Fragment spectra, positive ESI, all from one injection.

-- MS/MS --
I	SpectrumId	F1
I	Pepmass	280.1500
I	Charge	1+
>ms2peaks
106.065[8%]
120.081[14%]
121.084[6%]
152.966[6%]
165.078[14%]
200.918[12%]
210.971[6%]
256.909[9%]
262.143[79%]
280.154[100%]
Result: Likely inorganic or metal-containing ion. A better scan would help confirm this. (p = 0.78). Elutes at 3.0 min.

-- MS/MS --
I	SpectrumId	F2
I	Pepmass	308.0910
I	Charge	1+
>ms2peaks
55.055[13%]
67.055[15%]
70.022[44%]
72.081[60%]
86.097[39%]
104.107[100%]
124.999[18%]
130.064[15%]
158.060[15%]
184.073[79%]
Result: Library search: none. Candidate ion formulas, none certain: C10H18N3O6S+ 0.15. Small ions: 104.107 C5H14NO+, 86.097 C5H12N+, 72.081 C4H10N+, 67.055 C5H7+, 55.055 C4H7+. Often a marker: 104.107 (choline); isomers are possible. Elutes at 3.3 min.

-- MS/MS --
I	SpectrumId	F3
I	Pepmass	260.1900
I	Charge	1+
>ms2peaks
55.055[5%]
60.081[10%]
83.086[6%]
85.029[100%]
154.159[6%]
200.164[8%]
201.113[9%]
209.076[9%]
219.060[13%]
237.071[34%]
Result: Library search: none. No formula scored well. Small ions: 154.159 C10H20N+, 83.086 C6H11+, 60.081 C3H10N+, 55.055 C4H7+. Elutes at 3.3 min.

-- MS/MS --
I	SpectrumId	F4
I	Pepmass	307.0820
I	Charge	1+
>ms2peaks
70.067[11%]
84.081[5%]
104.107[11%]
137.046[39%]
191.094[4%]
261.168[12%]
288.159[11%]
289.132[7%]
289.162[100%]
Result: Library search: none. No formula scored well. Small ions: 104.107 C5H14NO+, 70.067 C4H8N+. Elutes at 3.2 min.

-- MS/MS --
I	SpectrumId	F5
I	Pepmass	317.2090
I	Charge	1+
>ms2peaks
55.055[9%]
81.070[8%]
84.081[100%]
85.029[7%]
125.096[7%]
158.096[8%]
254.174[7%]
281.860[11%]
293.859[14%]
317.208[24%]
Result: Ion formula probably C15H29N2O5+. (p = 0.83). Elutes at 2.9 min.
Annotated peaks: 317.208 C15H29N2O5+ (precursor); 254.174 C14H24NO3+ loss of CH5NO2; 158.096 C11H12N+; 125.096 C8H13O+; 85.029 C4H5O2+; 84.081 C5H10N+; 81.070 C6H9+; 55.055 C4H7+
Candidates for C15H28N2O5 [M+H]+, with the chance of each: 9-[[(5S)-5-amino-5-carboxypentyl]amino]-9-oxononanoic acid, NC(CCCCNC(=O)CCCCCCCC(=O)O)C(=O)O: 33%; 9-[[(1S)-5-amino-1-carboxypentyl]amino]-9-oxononanoic acid, NCCCCC(NC(=O)CCCCCCCC(=O)O)C(=O)O (in silico): 8%; not listed: 59%

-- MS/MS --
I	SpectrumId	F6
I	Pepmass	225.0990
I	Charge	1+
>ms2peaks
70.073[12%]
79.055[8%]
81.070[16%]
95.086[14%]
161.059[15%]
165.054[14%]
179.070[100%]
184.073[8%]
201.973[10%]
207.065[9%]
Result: Reads as calcium adduct ion (CaC5H19N3O4+). (p = 0.58). Elutes at 3.2 min.

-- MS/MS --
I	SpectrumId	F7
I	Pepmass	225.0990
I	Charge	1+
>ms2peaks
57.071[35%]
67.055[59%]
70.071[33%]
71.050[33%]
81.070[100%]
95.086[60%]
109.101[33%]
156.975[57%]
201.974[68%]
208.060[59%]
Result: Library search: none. No formula scored well. Small ions: 109.101 C8H13+, 95.086 C7H11+, 81.070 C6H9+, 67.055 C5H7+, 57.071 C4H9+. Elutes at 3.1 min.

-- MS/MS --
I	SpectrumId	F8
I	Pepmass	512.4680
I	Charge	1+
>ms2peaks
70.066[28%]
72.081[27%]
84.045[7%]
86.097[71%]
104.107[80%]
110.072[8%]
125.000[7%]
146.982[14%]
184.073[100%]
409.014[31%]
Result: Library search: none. No formula scored well. Small ions: 104.107 C5H14NO+, 86.097 C5H12N+, 84.045 C4H6NO+, 72.081 C4H10N+, 70.066 C4H8N+. Often a marker: 104.107 (choline), 70.066 (proline immonium); isomers are possible. Elutes at 3.2 min.

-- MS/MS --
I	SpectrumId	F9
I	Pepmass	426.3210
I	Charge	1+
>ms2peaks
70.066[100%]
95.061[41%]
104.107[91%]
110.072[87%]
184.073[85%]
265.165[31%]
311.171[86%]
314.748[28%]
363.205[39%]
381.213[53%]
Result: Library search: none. No formula scored well. Small ions: 104.107 C5H14NO+, 95.061 C5H7N2+, 70.066 C4H8N+. Often a marker: 104.107 (choline), 70.066 (proline immonium); isomers are possible. Elutes at 3.0 min.

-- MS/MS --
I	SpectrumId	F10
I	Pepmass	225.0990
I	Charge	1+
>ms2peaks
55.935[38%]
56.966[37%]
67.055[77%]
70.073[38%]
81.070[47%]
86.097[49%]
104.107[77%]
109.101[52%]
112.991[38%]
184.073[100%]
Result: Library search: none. No formula scored well. Small ions: 109.101 C8H13+, 104.107 C5H14NO+, 86.097 C5H12N+, 81.070 C6H9+, 67.055 C5H7+. Often a marker: 104.107 (choline); isomers are possible. Elutes at 3.3 min.

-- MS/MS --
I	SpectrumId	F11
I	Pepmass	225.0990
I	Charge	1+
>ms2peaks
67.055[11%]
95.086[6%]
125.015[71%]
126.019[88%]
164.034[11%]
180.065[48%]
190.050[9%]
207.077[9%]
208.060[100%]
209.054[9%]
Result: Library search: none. No formula scored well. Small ions: 95.086 C7H11+, 67.055 C5H7+. Elutes at 3.0 min.

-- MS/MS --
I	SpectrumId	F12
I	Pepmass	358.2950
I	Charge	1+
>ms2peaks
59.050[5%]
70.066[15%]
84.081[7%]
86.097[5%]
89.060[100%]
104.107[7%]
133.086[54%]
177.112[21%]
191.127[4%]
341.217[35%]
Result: Ion formula probably C20H40NO4+. (p = 0.81). Elutes at 3.1 min.
Annotated peaks: 191.127 C9H19O4+; 104.107 C5H14NO+; 86.097 C5H12N+; 84.081 C5H10N+; 70.066 C4H8N+; 59.050 C3H7O+

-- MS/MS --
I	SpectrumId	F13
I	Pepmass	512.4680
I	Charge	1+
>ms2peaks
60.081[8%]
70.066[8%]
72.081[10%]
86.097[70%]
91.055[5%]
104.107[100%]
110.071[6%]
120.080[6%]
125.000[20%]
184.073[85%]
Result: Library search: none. No formula scored well. Small ions: 104.107 C5H14NO+, 91.055 C7H7+, 86.097 C5H12N+, 72.081 C4H10N+, 70.066 C4H8N+, 60.081 C3H10N+. Often a marker: 104.107 (choline); isomers are possible. Elutes at 3.3 min.

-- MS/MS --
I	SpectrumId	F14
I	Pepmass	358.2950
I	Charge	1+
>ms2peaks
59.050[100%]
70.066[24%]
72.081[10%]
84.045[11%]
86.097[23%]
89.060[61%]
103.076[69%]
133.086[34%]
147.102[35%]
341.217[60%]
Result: Ion formula probably C20H40NO4+. (p = 0.76). Elutes at 3.2 min.
Annotated peaks: 147.102 C7H15O3+; 103.076 C5H11O2+; 86.097 C5H12N+; 84.045 C4H6NO+; 72.081 C4H10N+; 70.066 C4H8N+; 59.050 C3H7O+

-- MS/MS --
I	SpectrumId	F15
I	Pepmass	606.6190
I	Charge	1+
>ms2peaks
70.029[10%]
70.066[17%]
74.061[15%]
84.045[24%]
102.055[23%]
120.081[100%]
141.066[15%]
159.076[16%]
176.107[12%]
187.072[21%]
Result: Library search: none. Candidate ion formulas, none certain: C40H80NO2+ 0.52. If C40H80NO2+: peaks explained: 120.081 C8H10N+, 102.055 C4H8NO2+, 84.045 C4H6NO+, 74.061 C3H8NO+, 70.066 C4H8N+, 70.029 C3H4NO+. Elutes at 3.2 min.

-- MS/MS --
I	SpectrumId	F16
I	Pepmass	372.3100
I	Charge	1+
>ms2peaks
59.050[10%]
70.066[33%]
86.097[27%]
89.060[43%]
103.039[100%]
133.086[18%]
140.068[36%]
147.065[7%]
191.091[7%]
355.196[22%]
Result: Ion formula probably C21H42NO4+. A better scan would help confirm this. (p = 0.72). Elutes at 3.1 min.
Annotated peaks: 147.065 C6H11O4+; 103.039 C4H7O3+; 86.097 C5H12N+; 70.066 C4H8N+; 59.050 C3H7O+

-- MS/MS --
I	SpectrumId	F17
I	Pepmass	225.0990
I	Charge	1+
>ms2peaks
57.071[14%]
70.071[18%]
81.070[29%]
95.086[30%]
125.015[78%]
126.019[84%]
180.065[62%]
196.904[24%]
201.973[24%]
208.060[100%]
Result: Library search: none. No formula scored well. Small ions: 126.019 C5H4NO3+, 95.086 C7H11+, 81.070 C6H9+, 57.071 C4H9+. Elutes at 3.0 min.

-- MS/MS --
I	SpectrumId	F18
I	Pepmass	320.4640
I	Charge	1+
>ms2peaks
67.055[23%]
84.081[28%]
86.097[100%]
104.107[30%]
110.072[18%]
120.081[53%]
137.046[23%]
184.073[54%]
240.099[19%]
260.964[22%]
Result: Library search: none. No formula scored well. Small ions: 104.107 C5H14NO+, 86.097 C5H12N+, 84.081 C5H10N+, 67.055 C5H7+. Often a marker: 104.107 (choline), 84.081 (lysine or pipecolate immonium); isomers are possible. Elutes at 3.3 min.

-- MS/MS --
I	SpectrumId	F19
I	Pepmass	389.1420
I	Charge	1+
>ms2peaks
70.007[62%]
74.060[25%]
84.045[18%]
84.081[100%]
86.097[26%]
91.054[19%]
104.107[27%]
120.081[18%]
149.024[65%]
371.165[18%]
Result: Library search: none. No formula scored well. Small ions: 104.107 C5H14NO+, 91.054 C7H7+, 86.097 C5H12N+, 84.081 C5H10N+, 84.045 C4H6NO+, 74.060 C3H8NO+. Often a marker: 104.107 (choline), 91.054 (benzyl or tropylium), 86.097 (leucine or isoleucine immonium); isomers are possible. Elutes at 3.3 min.

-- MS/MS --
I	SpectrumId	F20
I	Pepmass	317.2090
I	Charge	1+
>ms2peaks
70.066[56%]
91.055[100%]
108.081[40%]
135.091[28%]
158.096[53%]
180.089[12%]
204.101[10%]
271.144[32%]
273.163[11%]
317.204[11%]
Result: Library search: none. No formula scored well. Small ions: 108.081 C7H10N+, 91.055 C7H7+, 70.066 C4H8N+. Often a marker: 91.055 (benzyl or tropylium), 70.066 (proline immonium); isomers are possible. Elutes at 3.2 min.

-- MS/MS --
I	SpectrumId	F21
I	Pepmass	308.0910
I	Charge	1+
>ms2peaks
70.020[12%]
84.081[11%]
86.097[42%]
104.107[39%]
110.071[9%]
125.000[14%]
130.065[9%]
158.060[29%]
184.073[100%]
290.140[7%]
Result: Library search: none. No formula scored well. Small ions: 104.107 C5H14NO+, 86.097 C5H12N+, 84.081 C5H10N+. Often a marker: 104.107 (choline); isomers are possible. Elutes at 3.3 min.

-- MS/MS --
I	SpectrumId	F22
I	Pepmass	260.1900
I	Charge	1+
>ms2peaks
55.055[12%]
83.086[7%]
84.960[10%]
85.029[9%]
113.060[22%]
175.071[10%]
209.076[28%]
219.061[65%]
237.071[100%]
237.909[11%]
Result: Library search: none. No formula scored well. Small ions: 83.086 C6H11+, 55.055 C4H7+. Elutes at 3.3 min.

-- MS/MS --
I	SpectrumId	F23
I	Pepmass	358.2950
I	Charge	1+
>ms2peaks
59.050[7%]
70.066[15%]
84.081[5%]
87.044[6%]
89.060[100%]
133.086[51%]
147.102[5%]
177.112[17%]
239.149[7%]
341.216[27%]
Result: Ion formula probably C20H40NO4+. (p = 0.81). Elutes at 3.1 min.
Annotated peaks: 147.102 C7H15O3+; 87.044 C4H7O2+; 84.081 C5H10N+; 70.066 C4H8N+; 59.050 C3H7O+

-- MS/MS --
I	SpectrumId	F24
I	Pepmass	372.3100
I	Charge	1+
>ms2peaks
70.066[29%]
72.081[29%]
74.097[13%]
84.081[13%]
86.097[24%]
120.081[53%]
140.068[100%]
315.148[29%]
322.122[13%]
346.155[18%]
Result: Ion formula probably C21H42NO4+. A better scan would help confirm this. Some main peaks are unassigned, so the spectrum may be mixed. Elutes at 3.2 min.

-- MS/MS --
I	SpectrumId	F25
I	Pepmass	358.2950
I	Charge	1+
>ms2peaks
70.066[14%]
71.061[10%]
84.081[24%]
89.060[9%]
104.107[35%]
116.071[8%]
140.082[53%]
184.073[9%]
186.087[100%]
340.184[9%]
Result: Ion formula probably C20H40NO4+. Elutes at 3.1 min.

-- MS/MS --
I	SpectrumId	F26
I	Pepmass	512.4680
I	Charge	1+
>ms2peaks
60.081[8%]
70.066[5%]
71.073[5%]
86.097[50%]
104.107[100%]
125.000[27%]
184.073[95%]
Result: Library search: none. No formula scored well. Small ions: 104.107 C5H14NO+, 86.097 C5H12N+, 60.081 C3H10N+. Often a marker: 104.107 (choline); isomers are possible. Elutes at 3.3 min.

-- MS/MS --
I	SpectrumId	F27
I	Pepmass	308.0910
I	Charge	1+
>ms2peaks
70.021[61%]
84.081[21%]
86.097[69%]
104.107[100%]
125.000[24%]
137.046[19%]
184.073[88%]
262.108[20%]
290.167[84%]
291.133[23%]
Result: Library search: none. No formula scored well. Small ions: 104.107 C5H14NO+, 86.097 C5H12N+, 84.081 C5H10N+. Often a marker: 104.107 (choline), 84.081 (lysine or pipecolate immonium); isomers are possible. Elutes at 3.2 min.

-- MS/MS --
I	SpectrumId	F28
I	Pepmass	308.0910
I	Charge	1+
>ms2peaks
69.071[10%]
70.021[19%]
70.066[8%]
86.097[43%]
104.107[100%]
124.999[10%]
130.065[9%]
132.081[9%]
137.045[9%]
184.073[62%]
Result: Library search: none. Candidate ion formulas, none certain: C10H18N3O6S+ 0.18. Small ions: 104.107 C5H14NO+, 86.097 C5H12N+, 70.066 C4H8N+, 69.071 C5H9+. Often a marker: 104.107 (choline); isomers are possible. Elutes at 3.2 min.

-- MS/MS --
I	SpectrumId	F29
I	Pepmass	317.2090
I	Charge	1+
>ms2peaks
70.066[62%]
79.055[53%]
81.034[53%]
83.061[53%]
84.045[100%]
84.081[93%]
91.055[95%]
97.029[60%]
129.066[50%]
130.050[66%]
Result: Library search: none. No formula scored well. Small ions: 91.055 C7H7+, 84.081 C5H10N+, 84.045 C4H6NO+, 83.061 C4H7N2+, 79.055 C6H7+, 70.066 C4H8N+. Often a marker: 91.055 (benzyl or tropylium), 84.081 (lysine or pipecolate immonium), 84.045 (glutamate or glutamine fragment); isomers are possible. Elutes at 3.1 min.

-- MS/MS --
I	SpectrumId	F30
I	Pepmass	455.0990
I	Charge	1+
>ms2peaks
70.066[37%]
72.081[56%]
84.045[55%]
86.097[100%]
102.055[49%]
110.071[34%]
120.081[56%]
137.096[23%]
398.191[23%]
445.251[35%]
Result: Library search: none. No formula scored well. Small ions: 102.055 C4H8NO2+, 86.097 C5H12N+, 84.045 C4H6NO+, 72.081 C4H10N+, 70.066 C4H8N+. Often a marker: 86.097 (leucine or isoleucine immonium), 84.045 (glutamate or glutamine fragment), 70.066 (proline immonium); isomers are possible. Elutes at 3.3 min.

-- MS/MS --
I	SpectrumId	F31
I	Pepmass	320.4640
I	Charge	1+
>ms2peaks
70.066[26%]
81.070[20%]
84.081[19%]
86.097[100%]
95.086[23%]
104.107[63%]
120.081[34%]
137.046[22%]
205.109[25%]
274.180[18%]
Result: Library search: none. No formula scored well. Small ions: 104.107 C5H14NO+, 95.086 C7H11+, 86.097 C5H12N+, 84.081 C5H10N+, 81.070 C6H9+, 70.066 C4H8N+. Often a marker: 104.107 (choline), 84.081 (lysine or pipecolate immonium), 70.066 (proline immonium); isomers are possible. Elutes at 3.2 min.

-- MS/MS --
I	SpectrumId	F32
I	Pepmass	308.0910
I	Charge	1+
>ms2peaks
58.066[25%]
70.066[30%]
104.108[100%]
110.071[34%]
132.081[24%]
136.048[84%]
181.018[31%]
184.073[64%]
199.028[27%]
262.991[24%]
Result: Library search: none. Candidate ion formulas, none certain: C10H18N3O6S+ 0.17. Small ions: 104.108 C5H14NO+, 70.066 C4H8N+, 58.066 C3H8N+. Often a marker: 104.108 (choline), 70.066 (proline immonium); isomers are possible. Elutes at 3.0 min.

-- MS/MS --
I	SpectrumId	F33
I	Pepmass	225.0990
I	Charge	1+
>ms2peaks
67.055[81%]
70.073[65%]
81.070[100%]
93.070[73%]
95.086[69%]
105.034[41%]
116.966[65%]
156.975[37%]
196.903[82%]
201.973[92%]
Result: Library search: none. No formula scored well. Small ions: 95.086 C7H11+, 93.070 C7H9+, 81.070 C6H9+, 67.055 C5H7+. Elutes at 3.0 min.

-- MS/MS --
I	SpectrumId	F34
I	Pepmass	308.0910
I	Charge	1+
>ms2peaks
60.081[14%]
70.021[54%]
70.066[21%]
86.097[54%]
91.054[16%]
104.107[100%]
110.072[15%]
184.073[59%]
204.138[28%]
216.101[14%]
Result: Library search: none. No formula scored well. Small ions: 104.107 C5H14NO+, 91.054 C7H7+, 86.097 C5H12N+, 70.066 C4H8N+, 60.081 C3H10N+. Often a marker: 104.107 (choline), 91.054 (benzyl or tropylium), 70.066 (proline immonium); isomers are possible. Elutes at 3.2 min.

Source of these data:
Acquired on: Q Exactive
Preparation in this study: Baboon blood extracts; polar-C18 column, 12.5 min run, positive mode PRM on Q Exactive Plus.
Run type: pooled QC
Method: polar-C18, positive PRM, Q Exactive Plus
Title: Massive UTEP BB Pos PRM 04192019
Accession: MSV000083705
